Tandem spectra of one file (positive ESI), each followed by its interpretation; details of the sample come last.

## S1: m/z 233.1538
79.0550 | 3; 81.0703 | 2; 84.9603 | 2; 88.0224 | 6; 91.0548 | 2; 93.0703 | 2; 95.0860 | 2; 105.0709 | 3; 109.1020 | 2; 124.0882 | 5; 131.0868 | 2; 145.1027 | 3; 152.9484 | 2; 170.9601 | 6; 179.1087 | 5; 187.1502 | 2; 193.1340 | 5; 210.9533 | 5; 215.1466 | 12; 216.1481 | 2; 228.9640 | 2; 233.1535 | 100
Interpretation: Ion formula probably C15H21O2+. RT 4.2 min.

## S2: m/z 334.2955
81.0705 | 5 <C6H9+>; 89.0507 | 4; 95.0861 | 8 <C7H11+>; 164.0753 | 4; 204.9359 | 5; 262.2546 | 6; 264.1609 | 4; 279.2969 | 4; 280.2671 | 19; 281.2714 | 5; 298.2738 | 31 <C18H36NO2+ (loss of 2 H2O)>; 299.2796 | 5; 316.2846 | 29 <C18H38NO3+ (loss of H2O)>; 334.2944 | 100 <precursor>
Interpretation: Ion formula probably C18H40NO4+. RT 3.6 min.

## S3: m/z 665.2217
147.0456 | 11; 171.0584 | 5; 231.0653 | 7 <C13H11O4+>; 343.1625 | 5; 388.3451 | 6; 401.1250 | 7 <C12H26NaO13+>; 404.1492 | 5; 425.1226 | 16 <C23H21O8+>; 440.1437 | 100 <C22H25NaO8+•>; 441.1493 | 38; 635.8148 | 5; 665.2217 | 98 <precursor>
Interpretation: C33H38NaO13+; most likely C33H38O13 as [M+Na]+. No structure assigned. Another ion of the same compound would help confirm this. RT 3.6 min.

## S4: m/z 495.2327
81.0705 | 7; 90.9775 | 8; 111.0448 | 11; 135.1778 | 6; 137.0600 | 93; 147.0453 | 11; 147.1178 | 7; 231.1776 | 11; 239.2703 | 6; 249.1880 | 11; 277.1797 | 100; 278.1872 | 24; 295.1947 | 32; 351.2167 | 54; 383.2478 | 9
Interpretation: Small ions: 137.0600 C8H9O2+, 81.0705 C6H9+. RT 4.1 min.

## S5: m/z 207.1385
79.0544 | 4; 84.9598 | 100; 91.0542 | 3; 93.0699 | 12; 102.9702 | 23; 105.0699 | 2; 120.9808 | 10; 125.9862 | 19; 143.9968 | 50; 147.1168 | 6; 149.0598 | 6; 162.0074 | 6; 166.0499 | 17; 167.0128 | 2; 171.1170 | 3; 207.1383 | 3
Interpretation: Ion formula C13H19O2+; adduct and structure open. This scan alone may not settle the call. Some main peaks are unassigned, so the spectrum may be mixed. RT 4.3 min.

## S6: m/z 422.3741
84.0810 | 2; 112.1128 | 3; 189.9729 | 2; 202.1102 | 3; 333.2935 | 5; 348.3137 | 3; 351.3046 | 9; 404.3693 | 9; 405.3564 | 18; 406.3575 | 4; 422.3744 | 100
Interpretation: Ion formula C25H48N3O2+; adduct and structure open. This scan alone may not settle the call. RT 4.2 min.

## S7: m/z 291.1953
79.0550 | 24 <C6H7+>; 81.0700 | 52 <C6H9+>; 93.0706 | 22 <C7H9+>; 95.0497 | 20 <C6H7O+>; 95.0861 | 13 <C7H11+>; 97.1017 | 14 <C7H13+>; 107.0863 | 19 <C8H11+>; 117.0711 | 20; 119.0854 | 33 <C9H11+>; 121.0660 | 18; 121.1022 | 17; 123.1175 | 13 <C9H15+>; 125.0975 | 19; 131.0872 | 19; 135.0818 | 15; 145.1031 | 25; 147.0801 | 30 <C10H11O+>; 157.1028 | 15; 159.1187 | 16; 249.1519 | 17; 273.1846 | 36 <C18H25O2+ (loss of H2O)>; 291.1943 | 100 <precursor>
Interpretation: Ion formula C18H27O3+; adduct and structure open. This scan alone may not settle the call. RT 4.4 min.

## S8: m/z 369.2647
80.0497 | 3; 81.0341 | 4; 81.0705 | 6 <C6H9+>; 91.0550 | 4; 93.0704 | 4; 99.0808 | 4 <C6H11O+>; 123.1177 | 5 <C9H15+>; 124.0868 | 100 <C6H10N3+>; 131.0503 | 4; 139.1123 | 4; 147.0459 | 20; 147.1180 | 4; 149.0963 | 5 <C10H13O+>; 159.1575 | 3; 185.9944 | 4; 287.7053 | 4; 307.1001 | 12; 337.1117 | 19; 338.1147 | 5; 339.1296 | 14
Interpretation: Ion formula probably C22H33N4O+. RT 4.1 min.

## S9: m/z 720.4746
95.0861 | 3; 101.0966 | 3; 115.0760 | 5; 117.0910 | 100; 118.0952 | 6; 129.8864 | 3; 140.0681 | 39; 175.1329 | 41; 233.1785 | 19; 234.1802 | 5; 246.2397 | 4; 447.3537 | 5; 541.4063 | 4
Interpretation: Small ions: 117.0910 C6H13O2+, 115.0760 C6H11O2+. RT 3.5 min.

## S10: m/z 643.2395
107.0500 | 3; 131.0505 | 5; 147.0452 | 6; 163.0773 | 7; 167.0703 | 39 <C9H11O3+>; 173.0611 | 4; 181.0495 | 100 <C9H9O4+>; 182.0555 | 12; 187.0774 | 4; 191.0703 | 86 <C11H11O3+>; 192.0751 | 10; 207.0667 | 5; 219.1042 | 5; 225.0791 | 13; 233.0849 | 4; 235.0986 | 4; 247.0793 | 4; 263.0961 | 14; 371.1195 | 6 <C13H23O12+>; 385.1323 | 6; 417.1566 | 4; 425.6651 | 4
Interpretation: C33H39O13+; most likely C33H38O13 as [M+H]+. No structure assigned. This scan alone may not settle the call. RT 3.6 min.

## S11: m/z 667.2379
123.0787 | 5 <C6H12NaO+>; 195.8411 | 6; 289.0515 | 6; 296.1688 | 7; 440.1513 | 33; 442.2749 | 6; 598.8787 | 6; 654.7195 | 7; 667.2342 | 100 <precursor>
Interpretation: C33H40NaO13+; most likely C33H40O13 as [M+Na]+. No structure assigned. This scan alone may not settle the call. RT 3.5 min.
Candidates for C33H40O13 [M+Na]+, with the chance of each: COc1cc(C(O)C(CO)Oc2c(OC)cc(C3OCC4C(c5cc(OC)c(O)c(OC)c5)OCC34)cc2OC)cc(OC)c1O, p=9%; COc1cc(C2OCC3C(c4cc(OC)c(OC(CO)C(O)c5ccc(OC)c(O)c5OC)c(OC)c4)OCC23)cc(OC)c1O, p=3%; none of these, p=88%

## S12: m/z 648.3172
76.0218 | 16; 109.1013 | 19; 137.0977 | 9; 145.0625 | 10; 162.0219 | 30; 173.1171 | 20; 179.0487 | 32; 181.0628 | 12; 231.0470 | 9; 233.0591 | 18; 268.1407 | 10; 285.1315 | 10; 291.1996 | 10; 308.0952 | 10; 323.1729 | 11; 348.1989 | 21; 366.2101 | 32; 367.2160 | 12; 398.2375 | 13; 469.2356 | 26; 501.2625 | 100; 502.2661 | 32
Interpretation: Small ions: 173.1171 C9H17O3+, 109.1013 C8H13+. RT 3.7 min.

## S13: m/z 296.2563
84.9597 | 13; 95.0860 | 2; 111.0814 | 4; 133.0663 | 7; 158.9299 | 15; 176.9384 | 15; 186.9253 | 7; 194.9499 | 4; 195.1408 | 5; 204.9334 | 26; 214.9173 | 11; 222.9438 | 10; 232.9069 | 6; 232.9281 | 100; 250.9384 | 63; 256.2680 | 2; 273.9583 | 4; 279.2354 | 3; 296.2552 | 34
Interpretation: Likely inorganic or metal-containing ion. RT 4.4 min.

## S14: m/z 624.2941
147.0441 | 21 <C9H7O2+>; 149.0614 | 6; 181.0874 | 4; 184.0752 | 7; 195.0528 | 3; 202.7703 | 2; 209.0838 | 14 <C8H17O4S+>; 221.0553 | 3 <C10H9N2O4+>; 278.0768 | 4 <C12H12N3O5+>; 349.1868 | 4 <C16H29O8+>; 351.2017 | 17 <C16H31O8+>; 417.1588 | 6 <C19H29O8S+>; 443.6680 | 3; 477.2452 | 3 <C24H38NaO8+>; 495.2496 | 73 <C23H40N2NaO6S+>; 496.2519 | 24; 568.5015 | 3; 579.2781 | 4; 624.2928 | 100 <precursor>
Interpretation: Ion formula probably C28H47N3NaO9S+. Likely class: Carboxylic acids and derivatives. This scan alone may not settle the call. RT 4.1 min.

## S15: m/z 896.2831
81.0337 | 10 <C5H5O+>; 85.0290 | 2; 97.0295 | 7; 109.0284 | 100 <C6H5O2+>; 110.0332 | 7; 127.0389 | 50 <C6H7O3+>; 128.0430 | 2; 139.0395 | 4 <C7H7O3+>; 169.0496 | 16 <C8H9O4+>; 187.0624 | 2; 229.0703 | 12 <C10H13O6+>; 289.0957 | 2; 323.0974 | 5 <C12H19O10+>; 340.0985 | 2; 449.1322 | 2
Interpretation: Ion formula probably C40H50NO22+. This scan alone may not settle the call. RT 3.6 min.

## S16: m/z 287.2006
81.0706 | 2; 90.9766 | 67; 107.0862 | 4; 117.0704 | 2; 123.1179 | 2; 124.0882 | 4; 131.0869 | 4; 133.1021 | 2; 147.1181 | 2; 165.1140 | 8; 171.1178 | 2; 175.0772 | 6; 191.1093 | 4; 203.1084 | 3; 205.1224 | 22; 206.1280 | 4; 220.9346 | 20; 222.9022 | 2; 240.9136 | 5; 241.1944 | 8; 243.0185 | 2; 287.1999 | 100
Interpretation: Ion formula C19H27O2+; adduct and structure open. This scan alone may not settle the call. RT 4.3 min.

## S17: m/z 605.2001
83.9795 | 4; 86.0977 | 4; 100.9350 | 4; 169.8794 | 5; 218.8132 | 4; 231.0656 | 9 <C13H11O4+>; 232.0706 | 100 <C11H13NaO4+•>; 233.0794 | 5 <C11H14NaO4+>; 395.1160 | 8; 605.2003 | 91 <precursor>
Interpretation: Ion formula probably C31H34NaO11+. RT 3.8 min.

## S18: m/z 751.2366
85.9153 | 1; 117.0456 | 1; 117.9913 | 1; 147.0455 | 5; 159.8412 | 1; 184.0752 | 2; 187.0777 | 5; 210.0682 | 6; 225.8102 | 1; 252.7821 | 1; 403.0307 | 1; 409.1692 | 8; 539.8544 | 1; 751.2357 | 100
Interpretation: Ion formula C40H40NaO13+; adduct and structure open. Another ion of the same compound would help confirm this. RT 4.4 min.

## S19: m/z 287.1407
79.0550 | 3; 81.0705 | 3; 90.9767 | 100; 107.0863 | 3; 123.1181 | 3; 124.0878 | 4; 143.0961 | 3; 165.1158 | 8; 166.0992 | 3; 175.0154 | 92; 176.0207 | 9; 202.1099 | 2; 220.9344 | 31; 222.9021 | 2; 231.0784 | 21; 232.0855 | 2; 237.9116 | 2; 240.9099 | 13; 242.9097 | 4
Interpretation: Ion formula probably C16H24KO2+. Another ion of the same compound would help confirm this. Some main peaks are unassigned, so the spectrum may be mixed. RT 3.9 min.

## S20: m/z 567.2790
89.0606 | 2 <C4H9O2+>; 89.1167 | 1; 133.0876 | 3; 147.0440 | 14 <C9H7O2+>; 149.0016 | 1; 247.7804 | 1; 405.2335 | 3; 545.5035 | 1; 567.2776 | 100 <precursor>
Interpretation: Ion formula probably C27H44NaO11+. Another ion of the same compound would help confirm this. RT 4.1 min.

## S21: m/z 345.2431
80.9485 | 12; 81.0705 | 8 <C6H9+>; 90.9769 | 5; 95.0864 | 5 <C7H11+>; 97.0293 | 5 <C5H5O2+>; 97.0648 | 100 <C6H9O+>; 102.0921 | 3; 107.0863 | 9 <C8H11+>; 109.0648 | 83 <C7H9O+>; 110.0694 | 7; 123.0813 | 8 <C8H11O+>; 155.1089 | 4; 158.9978 | 4; 191.0246 | 7; 253.1982 | 6; 271.2091 | 15; 281.2271 | 5 <C21H29+ (loss of CH2O2 + H2O)>; 287.3435 | 4; 299.2386 | 6; 309.2243 | 5; 345.2421 | 68 <precursor>
Interpretation: C22H33O3+; most likely C22H32O3 as [M+H]+. No structure assigned. Likely class: Steroids and steroid derivatives. This scan alone may not settle the call. RT 3.5 min.
Candidates for C22H32O3 [M+H]+, with the chance of each: 3-oxo-23,24-bisnor-4-cholenoate, CC(C(=O)O)C1CCC2C3CCC4=CC(=O)CCC4(C)C3CCC12C, p=45%; CC(O)(C=O)C1CCC2C3CCC4=CC(=O)CCC4(C)C3CCC21C, p=5%; Testosterone propionate, CCC(=O)OC1CCC2C3CC=C4CC(=O)CCC4(C)C3CCC12C, p=4%; none of these, p=46%

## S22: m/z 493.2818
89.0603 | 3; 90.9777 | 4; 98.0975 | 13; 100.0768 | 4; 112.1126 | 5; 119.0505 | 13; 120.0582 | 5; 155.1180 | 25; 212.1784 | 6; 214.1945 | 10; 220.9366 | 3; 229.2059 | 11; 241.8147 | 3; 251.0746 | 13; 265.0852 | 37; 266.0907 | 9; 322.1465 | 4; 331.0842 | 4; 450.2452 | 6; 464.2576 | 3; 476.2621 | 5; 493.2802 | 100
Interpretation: Ion formula C28H37N4O4+; adduct and structure open. This scan alone may not settle the call. RT 3.5 min.

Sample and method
Organism or sample type: Zea mays with Bacillus subtilis
Mass spectrometer: Q-Exactive
Preparation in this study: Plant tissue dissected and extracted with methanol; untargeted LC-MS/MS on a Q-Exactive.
Material: corn plant tissue
Extract: methanol
Treatment: Bacillus subtilis inoculation
Title: Corn-Bacillus Interaction V
